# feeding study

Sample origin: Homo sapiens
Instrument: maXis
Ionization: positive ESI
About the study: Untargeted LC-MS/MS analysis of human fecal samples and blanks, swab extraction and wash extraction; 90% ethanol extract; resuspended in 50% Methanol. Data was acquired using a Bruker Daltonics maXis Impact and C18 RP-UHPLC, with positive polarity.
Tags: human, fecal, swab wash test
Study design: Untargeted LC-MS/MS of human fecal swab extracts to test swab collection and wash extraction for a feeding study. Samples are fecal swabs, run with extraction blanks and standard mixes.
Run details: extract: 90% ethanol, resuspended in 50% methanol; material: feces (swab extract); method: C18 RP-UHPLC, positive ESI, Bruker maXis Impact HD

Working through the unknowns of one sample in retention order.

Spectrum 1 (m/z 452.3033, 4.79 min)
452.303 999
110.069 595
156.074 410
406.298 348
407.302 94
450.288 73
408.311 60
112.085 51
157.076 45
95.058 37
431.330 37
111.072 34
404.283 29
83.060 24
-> Losses from the precursor: CO2 to 408.311, CH2O2 to 406.298.

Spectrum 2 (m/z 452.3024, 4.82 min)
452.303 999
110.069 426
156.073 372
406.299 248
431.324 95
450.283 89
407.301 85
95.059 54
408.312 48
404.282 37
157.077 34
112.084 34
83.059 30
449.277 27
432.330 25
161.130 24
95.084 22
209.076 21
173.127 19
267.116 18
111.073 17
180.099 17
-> Losses from the precursor: CO2 to 408.312, CH2O2 to 406.299.

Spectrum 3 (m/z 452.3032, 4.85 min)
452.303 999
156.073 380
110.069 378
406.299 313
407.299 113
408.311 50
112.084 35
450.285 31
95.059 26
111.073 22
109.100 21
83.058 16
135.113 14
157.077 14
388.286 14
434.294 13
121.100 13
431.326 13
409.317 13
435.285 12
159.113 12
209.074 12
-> Losses from the precursor: CO2 to 408.311, CH2O2 to 406.299.

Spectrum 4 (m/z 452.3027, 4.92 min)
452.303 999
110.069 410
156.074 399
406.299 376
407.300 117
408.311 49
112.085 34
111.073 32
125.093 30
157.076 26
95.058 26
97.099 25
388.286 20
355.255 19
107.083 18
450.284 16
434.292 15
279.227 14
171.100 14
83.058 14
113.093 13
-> Losses from the precursor: CO2 to 408.311, CH2O2 to 406.299.

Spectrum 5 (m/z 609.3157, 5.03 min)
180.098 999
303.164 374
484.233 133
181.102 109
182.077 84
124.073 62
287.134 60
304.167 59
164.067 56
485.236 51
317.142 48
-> Best ion formula, uncertain: C33H43N4O7+. What was isolated is the M+2 isotope of that ion. Estimated probability 0.52.

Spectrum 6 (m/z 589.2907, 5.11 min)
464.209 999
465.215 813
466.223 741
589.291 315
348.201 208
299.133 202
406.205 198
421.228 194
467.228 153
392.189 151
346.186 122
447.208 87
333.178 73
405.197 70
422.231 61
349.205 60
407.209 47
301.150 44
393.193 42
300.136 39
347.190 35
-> Ranked ion formulas (unconfirmed): C34H41N2O7+ (100% of fragment height).

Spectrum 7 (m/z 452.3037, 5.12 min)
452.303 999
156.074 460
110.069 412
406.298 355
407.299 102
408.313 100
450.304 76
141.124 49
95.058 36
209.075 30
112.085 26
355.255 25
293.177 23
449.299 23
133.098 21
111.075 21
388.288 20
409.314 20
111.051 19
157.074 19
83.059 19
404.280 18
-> Losses from the precursor: CO2 to 408.313, CH2O2 to 406.298.

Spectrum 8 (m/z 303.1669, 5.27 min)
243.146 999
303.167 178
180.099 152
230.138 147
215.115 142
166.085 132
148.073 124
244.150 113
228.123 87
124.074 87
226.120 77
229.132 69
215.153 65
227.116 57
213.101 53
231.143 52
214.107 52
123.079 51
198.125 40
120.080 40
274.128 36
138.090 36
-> [M+H]+ of C17H22N2O3; a weak lead is CCC1=C(C)C(=O)NC1=Cc1[nH]c(C)c(CCC(=O)O)c1C or something close to it. Likely class: Tetrapyrroles and derivatives. Estimated probability 0.51.
Peak formulas, by exact mass: 303.167 = precursor; 243.146 = C15H19N2O+; 229.132 = C14H17N2O+; 227.116 = C14H15N2O+; 226.120 = C15H16NO+; 215.153 = C14H19N2+; 215.115 = C13H15N2O+; 213.101 = C13H13N2O+; 166.085 = C9H12NO2+; 124.074 = C7H10NO+
Structure candidates for C17H22N2O3 [M+H]+, most likely first: CCC1=C(C)C(=O)NC1=Cc1[nH]c(C)c(CCC(=O)O)c1C: 20%; CCC1=C(CC)C(=Cc2[nH]cc(CCC(=O)O)c2C)NC1=O: 4%; CCC1=C(C)C(=O)NC1=Cc1cc(C)c(CCCC(=O)O)[nH]1: 3%; something else: 73%

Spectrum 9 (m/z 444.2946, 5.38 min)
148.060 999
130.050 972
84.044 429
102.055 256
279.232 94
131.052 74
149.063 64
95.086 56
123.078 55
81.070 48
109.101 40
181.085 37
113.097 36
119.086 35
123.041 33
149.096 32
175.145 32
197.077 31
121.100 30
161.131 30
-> [M+H]+ of C23H41NO7; a weak lead is 2-(17-carboxyheptadecanoylamino)pentanedioic acid, O=C(O)CCCCCCCCCCCCCCCCC(=O)NC(CCC(=O)O)C(=O)O or something close to it. Likely class: Carboxylic acids and derivatives. Estimated probability 0.52.
Peak formulas, by exact mass: 279.232 = C18H31O2+; 148.060 = C5H10NO4+; 130.050 = C5H8NO3+; 102.055 = C4H8NO2+; 95.086 = C7H11+; 84.044 = C4H6NO+; 81.070 = C6H9+
Structure candidates for C23H41NO7 [M+H]+, most likely first: 2-(17-carboxyheptadecanoylamino)pentanedioic acid, O=C(O)CCCCCCCCCCCCCCCCC(=O)NC(CCC(=O)O)C(=O)O: 17%; O=C(O)CCC(NC(=O)CCCCCCCC1OC1CCCCCCCCO)C(=O)O (in silico): 5%; CCCCCCC(O)CC1OC1CCCCCCCC(=O)NC(CCC(=O)O)C(=O)O (in silico): 4%; something else: 74%

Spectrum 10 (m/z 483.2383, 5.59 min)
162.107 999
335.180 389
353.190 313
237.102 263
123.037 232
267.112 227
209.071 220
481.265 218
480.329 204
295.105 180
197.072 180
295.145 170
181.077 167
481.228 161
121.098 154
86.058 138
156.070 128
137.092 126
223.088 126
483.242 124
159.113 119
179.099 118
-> No confident match or formula.

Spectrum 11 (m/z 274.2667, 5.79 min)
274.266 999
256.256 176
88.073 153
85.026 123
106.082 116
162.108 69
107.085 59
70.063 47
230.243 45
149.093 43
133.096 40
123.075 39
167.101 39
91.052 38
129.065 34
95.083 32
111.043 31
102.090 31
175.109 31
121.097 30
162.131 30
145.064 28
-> Losses from the precursor: H2O to 256.256.

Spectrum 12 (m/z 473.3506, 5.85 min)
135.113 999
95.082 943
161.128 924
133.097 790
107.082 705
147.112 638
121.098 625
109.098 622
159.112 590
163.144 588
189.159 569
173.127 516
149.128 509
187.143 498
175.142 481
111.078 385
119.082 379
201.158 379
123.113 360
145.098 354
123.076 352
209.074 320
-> No annotation.

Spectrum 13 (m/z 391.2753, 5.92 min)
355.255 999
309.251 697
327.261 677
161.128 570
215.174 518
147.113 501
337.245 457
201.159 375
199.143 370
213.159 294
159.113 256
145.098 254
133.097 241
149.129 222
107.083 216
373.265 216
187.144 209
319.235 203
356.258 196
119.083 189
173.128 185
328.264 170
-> Ranked ion formulas (unconfirmed): C19H39N2O6+ (96% of fragment height). Losses from the precursor: H2O to 373.265, 2 H2O to 355.255, 3 H2O to 337.245, CH2O2 + H2O to 327.261.

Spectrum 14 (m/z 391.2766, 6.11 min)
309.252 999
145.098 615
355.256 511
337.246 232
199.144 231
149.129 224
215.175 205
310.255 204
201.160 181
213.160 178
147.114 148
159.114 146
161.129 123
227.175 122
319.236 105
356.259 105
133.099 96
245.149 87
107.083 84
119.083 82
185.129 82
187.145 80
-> Ranked ion formulas (unconfirmed): C19H39N2O6+ (91% of fragment height). Losses from the precursor: 2 H2O to 355.256, 3 H2O to 337.246.

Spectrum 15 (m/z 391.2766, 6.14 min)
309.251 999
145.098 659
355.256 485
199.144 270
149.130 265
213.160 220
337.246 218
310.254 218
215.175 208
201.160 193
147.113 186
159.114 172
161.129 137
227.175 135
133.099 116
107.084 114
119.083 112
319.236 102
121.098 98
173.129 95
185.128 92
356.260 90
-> Ranked ion formulas (unconfirmed): C19H39N2O6+ (91% of fragment height). Losses from the precursor: 2 H2O to 355.256, 3 H2O to 337.246.

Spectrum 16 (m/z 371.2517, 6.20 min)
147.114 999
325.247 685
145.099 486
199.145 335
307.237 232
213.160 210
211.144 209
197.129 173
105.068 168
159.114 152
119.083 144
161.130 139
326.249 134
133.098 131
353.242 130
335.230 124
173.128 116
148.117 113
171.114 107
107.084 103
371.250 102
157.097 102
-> Ranked ion formulas (unconfirmed): C22H36NaO3+ (92% of fragment height). Losses from the precursor: H2O to 353.242, 2 H2O to 335.230, CH2O2 to 325.247, CH2O2 + H2O to 307.237.

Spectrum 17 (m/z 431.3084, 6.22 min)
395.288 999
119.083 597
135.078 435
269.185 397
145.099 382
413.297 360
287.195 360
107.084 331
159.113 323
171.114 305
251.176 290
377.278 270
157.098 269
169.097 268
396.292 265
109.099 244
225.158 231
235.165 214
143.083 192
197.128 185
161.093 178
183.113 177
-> Losses from the precursor: H2O to 413.297, 2 H2O to 395.288, 3 H2O to 377.278.

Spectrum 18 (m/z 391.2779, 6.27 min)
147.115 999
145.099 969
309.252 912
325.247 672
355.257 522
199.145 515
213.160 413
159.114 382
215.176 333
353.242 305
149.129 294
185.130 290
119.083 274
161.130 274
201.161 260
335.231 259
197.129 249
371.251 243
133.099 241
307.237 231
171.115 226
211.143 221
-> Ranked ion formulas (unconfirmed): C19H39N2O6+ (96% of fragment height). Losses from the precursor: 2 H2O to 355.257.

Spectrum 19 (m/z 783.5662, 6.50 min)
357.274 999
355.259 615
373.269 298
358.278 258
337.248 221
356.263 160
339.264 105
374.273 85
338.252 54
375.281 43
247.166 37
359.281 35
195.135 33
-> Best ion formula, uncertain: C48H79O8+. A better scan would help confirm this. Estimated probability 0.72.
Peak formulas, by exact mass: 373.269 = C24H37O3+; 357.274 = C24H37O2+; 355.259 = C24H35O2+; 339.264 = C24H35O+; 337.248 = C24H33O+
Structure candidates for C48H78O8 [M+H]+, most likely first: CC(CCC(=O)O)C1CCC2C3C(O)CC4CC(OC(=O)CCC(C)C5CCC6C7C(O)CC8CC(O)CCC8(C)C7CC(O)C56C)CCC4(C)C3CCC12C: 27%; CC(CCC(=O)OC1CCC2(C)C(C1)CC(O)C1C2CC(O)C2(C)C(C(C)CCC(=O)O)CCC12)C1CCC2C3CCC4CC(O)CCC4(C)C3CC(O)C12C: 7%; CC(CCC(=O)OC1CCC2(C)C(C1)CC(O)C1C2CC(O)C2(C)C(C(C)CCC(=O)O)CCC12)C1CCC2C3C(O)CC4CC(O)CCC4(C)C3CCC12C: 4%; something else: 62%

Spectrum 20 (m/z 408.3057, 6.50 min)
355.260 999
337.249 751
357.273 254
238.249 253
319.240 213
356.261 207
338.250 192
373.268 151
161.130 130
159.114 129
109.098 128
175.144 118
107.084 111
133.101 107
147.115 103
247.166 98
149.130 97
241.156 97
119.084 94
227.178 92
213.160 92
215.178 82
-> [M+NH4]+ of C24H38O4; a weak lead is 7alpha-hydroxy-3-oxo-5beta-cholan-24-oate, CC(CCC(=O)O)C1CCC2C3C(O)CC4CC(=O)CCC4(C)C3CCC12C or something close to it. Likely class: Steroids and steroid derivatives. Estimated probability 0.67.
Peak formulas, by exact mass: 355.260 = C24H35O2+; 337.249 = C24H33O+; 319.240 = C24H31+; 247.166 = C16H23O2+; 215.178 = C16H23+; 149.130 = C11H17+; 147.115 = C11H15+; 133.101 = C10H13+; 119.084 = C9H11+; 107.084 = C8H11+
Structure candidates for C24H38O4 [M+NH4]+, most likely first: 7alpha-hydroxy-3-oxo-5beta-cholan-24-oate, CC(CCC(=O)O)C1CCC2C3C(O)CC4CC(=O)CCC4(C)C3CCC12C: 40%; 12alpha-hydroxy-3-oxo-5beta-cholan-24-oate, CC(CCC(=O)O)C1CCC2C3CCC4CC(=O)CCC4(C)C3CC(O)C12C: 24%; 3beta-Hydroxy-11-oxo-5beta-cholan-24-oic Acid, CC(CCC(=O)O)C1CCC2C3CCC4CC(O)CCC4(C)C3C(=O)CC12C: 6%; CC(CCC(=O)O)C1CCC2C3CC(=O)C4CC(O)CCC4(C)C3CCC12C: 5%; something else: 25%

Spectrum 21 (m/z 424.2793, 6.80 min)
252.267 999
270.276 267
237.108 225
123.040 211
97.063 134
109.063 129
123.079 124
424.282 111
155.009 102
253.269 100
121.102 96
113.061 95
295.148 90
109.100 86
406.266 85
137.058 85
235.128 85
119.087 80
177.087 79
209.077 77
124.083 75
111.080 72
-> Ranked ion formulas (unconfirmed): C22H38N3O5+ (88% of fragment height). Small ions: 121.102 C9H13+.

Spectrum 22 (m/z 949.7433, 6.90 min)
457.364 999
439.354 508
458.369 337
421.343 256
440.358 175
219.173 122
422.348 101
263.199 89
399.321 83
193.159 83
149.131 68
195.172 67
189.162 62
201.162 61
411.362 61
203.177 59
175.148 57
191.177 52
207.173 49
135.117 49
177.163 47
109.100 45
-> Best ion formula, uncertain: C60H101O8+. Estimated probability 0.75.
Peak formulas, by exact mass: 457.364 = C30H49O3+; 439.354 = C30H47O2+; 421.343 = C30H45O+; 411.362 = C29H47O+; 399.321 = C27H43O2+; 263.199 = C17H27O2+; 219.173 = C15H23O+; 207.173 = C14H23O+; 203.177 = C15H23+; 201.162 = C15H21+; 195.172 = C13H23O+; 193.159 = C13H21O+; 191.177 = C14H23+; 189.162 = C14H21+; 177.163 = C13H21+; 175.148 = C13H19+; 149.131 = C11H17+; 135.117 = C10H15+; 109.100 = C8H13+
